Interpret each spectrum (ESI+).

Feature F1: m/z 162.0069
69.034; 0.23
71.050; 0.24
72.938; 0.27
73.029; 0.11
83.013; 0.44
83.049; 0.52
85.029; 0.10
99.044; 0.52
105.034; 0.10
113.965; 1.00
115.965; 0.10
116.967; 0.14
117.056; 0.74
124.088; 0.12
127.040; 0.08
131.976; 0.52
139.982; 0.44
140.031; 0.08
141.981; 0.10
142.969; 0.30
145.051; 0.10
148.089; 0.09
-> Likely inorganic or metal-containing ion. A better scan would help confirm this. Confidence 0.76. RT = 2.7 min

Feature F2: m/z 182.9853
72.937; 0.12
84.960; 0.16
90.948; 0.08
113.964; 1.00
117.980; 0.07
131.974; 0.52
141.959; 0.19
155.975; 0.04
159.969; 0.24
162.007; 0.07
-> Likely inorganic or metal-containing ion. Confidence 0.80. RT = 2.7 min

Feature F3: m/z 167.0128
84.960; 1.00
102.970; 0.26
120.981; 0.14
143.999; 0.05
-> Likely inorganic or metal-containing ion. Confidence 0.80. RT = 3.1 min

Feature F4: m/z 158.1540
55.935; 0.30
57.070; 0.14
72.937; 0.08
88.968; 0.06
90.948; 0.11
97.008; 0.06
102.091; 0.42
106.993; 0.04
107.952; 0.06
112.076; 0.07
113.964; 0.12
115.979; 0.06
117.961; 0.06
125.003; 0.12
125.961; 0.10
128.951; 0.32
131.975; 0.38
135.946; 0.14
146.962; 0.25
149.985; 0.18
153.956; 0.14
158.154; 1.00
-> Ion C9H20NO+, likely [M+H]+ of C9H19NO; structure open. Some main peaks are unassigned, so the spectrum may be mixed. RT = 2.8 min

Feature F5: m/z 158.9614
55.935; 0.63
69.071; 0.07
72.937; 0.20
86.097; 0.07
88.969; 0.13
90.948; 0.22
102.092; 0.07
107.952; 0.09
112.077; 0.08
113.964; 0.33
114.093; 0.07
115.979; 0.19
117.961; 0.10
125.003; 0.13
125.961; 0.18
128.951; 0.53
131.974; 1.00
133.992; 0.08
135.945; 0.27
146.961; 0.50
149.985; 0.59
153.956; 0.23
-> Likely inorganic or metal-containing ion. Confidence 0.80. RT = 2.9 min

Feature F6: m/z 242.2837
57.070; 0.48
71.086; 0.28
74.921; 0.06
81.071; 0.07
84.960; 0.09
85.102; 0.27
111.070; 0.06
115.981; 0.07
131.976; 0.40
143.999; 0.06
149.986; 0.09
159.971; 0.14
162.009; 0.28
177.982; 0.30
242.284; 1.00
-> The ion is C16H36N+. A better scan would help confirm this. RT = 2.8 min

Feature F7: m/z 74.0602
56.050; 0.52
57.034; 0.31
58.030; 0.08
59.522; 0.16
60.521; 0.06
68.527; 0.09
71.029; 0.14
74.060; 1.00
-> Ion C3H8NO+, likely [M+H]+ of C3H7NO; structure open. Confidence 0.92. RT = 2.8 min.
Ranked candidates for C3H7NO [M+H]+: Aminoacetone, CC(=O)CN (42%) | Acetone oxime, CC(C)=NO (6%) | N-Methylacetamide, CNC(C)=O (3%) | 3-Aminopropanal, NCCC=O (3%) | not listed (46%)
Peak assignments: 56.050: C3H6N+ loss of H2O | 57.034: C3H5O+ loss of NH3 | 58.030: C2H4NO+ loss of CH4 | 74.060: precursor

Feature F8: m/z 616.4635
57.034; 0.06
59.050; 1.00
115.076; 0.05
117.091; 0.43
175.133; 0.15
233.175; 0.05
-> [M+NH4]+ of C30H62O11, probably PPG (10), CC(O)COC(C)COC(C)COC(C)COC(C)COC(C)COC(C)COC(C)COC(C)COC(C)CO. Likely class: Organooxygen compounds. Confidence 0.81. RT = 3.0 min.
Ranked candidates for C30H62O11 [M+NH4]+: PPG (10), CC(O)COC(C)COC(C)COC(C)COC(C)COC(C)COC(C)COC(C)COC(C)COC(C)CO (81%) | CC(O)COC(C)COC(C)COC(C)COC(C)COCC(C)OCC(C)OCC(C)OCC(C)OCC(C)O (6%) | not listed (13%)
Peak assignments: 57.034: C3H5O+ | 59.050: C3H7O+ | 115.076: C6H11O2+ | 117.091: C6H13O2+ | 175.133: C9H19O3+ | 233.175: C12H25O4+

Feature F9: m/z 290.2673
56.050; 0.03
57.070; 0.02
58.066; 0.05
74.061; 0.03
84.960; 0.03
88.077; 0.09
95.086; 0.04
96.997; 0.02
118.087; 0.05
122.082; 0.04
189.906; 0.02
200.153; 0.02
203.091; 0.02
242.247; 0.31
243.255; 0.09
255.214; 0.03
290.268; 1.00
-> Ion C16H36NO3+, likely [M+H]+ of C16H35NO3; structure open. Likely class: Organonitrogen compounds. Confidence 0.77. RT = 2.8 min.
Ranked candidates for C16H35NO3 [M+H]+: N,N-bis(2-hydroxyethyl)dodecan-1-amine oxide, CCCCCCCCCCCC[N+]([O-])(CCO)CCO (46%) | not listed (54%)
Peak assignments: 56.050: C3H6N+ | 57.070: C4H9+ | 58.066: C3H8N+ | 74.061: C3H8NO+ | 88.077: C4H10NO+ | 95.086: C7H11+ | 118.087: C5H12NO2+ | 122.082: C4H12NO3+ | 242.247: C15H32NO+ loss of CH4O2 | 290.268: precursor

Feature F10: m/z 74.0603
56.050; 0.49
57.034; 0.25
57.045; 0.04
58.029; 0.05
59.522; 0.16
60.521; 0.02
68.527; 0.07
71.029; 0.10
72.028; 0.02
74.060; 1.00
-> Ion C3H8NO+, likely [M+H]+ of C3H7NO; structure open. Confidence 0.97. RT = 3.0 min.
Ranked candidates for C3H7NO [M+H]+: Aminoacetone, CC(=O)CN (38%) | Propanamide, CCC(N)=O (4%) | 3-Aminopropanal, NCCC=O (3%) | not listed (55%)
Peak assignments: 56.050: C3H6N+ loss of H2O | 57.034: C3H5O+ loss of NH3 | 58.029: C2H4NO+ loss of CH4 | 74.060: precursor

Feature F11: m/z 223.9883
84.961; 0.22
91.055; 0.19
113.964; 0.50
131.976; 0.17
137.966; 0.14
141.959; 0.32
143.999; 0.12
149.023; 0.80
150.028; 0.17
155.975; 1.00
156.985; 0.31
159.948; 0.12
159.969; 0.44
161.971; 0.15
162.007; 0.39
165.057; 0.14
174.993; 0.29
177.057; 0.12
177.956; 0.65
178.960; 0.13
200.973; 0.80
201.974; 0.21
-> Likely inorganic or metal-containing ion. Confidence 0.80. RT = 3.0 min

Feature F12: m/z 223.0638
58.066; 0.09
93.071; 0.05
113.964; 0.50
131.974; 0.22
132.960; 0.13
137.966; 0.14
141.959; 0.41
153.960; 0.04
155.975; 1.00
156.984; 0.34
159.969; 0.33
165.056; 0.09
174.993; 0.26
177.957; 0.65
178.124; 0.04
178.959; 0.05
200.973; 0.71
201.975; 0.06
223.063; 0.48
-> Likely inorganic or metal-containing ion. A better scan would help confirm this. Confidence 0.78. RT = 2.8 min

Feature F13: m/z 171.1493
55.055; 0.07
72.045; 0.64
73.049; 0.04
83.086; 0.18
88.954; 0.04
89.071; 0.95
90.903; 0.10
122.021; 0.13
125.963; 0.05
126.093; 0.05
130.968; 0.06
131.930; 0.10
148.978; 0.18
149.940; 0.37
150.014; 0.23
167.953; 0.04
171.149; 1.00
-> [M+H]+ of C9H18N2O; best candidate, uncertain: 3-Cyclohexyl-1,1-dimethylurea, CN(C)C(=O)NC1CCCCC1. Confidence 0.53. RT = 2.9 min.
Ranked candidates for C9H18N2O [M+H]+: 3-Cyclohexyl-1,1-dimethylurea, CN(C)C(=O)NC1CCCCC1 (53%) | not listed (47%)
Peak assignments: 55.055: C4H7+ | 72.045: C3H6NO+ loss of C6H13N | 83.086: C6H11+ loss of C3H8N2O | 89.071: C3H9N2O+ loss of C6H10 | 126.093: C7H12NO+ loss of C2H7N | 171.149: precursor

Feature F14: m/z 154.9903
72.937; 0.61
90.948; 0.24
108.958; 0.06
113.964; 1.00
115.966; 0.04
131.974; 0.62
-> Likely inorganic or metal-containing ion. Confidence 0.80. RT = 2.8 min

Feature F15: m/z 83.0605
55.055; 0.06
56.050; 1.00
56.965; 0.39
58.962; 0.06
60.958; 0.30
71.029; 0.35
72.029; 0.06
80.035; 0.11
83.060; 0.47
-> [M+H]+ of C4H6N2; best candidate, uncertain: Fomepizole, Cc1cn[nH]c1. RT = 2.7 min

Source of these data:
Instrument: Q-Exactive
Study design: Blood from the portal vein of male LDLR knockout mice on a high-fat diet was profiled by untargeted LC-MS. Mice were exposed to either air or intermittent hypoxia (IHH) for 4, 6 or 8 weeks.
Sample: method: C18 reversed-phase, positive mode, Q-Exactive; run type: blank
Dataset: Mouse Blood Metabolites
Accession: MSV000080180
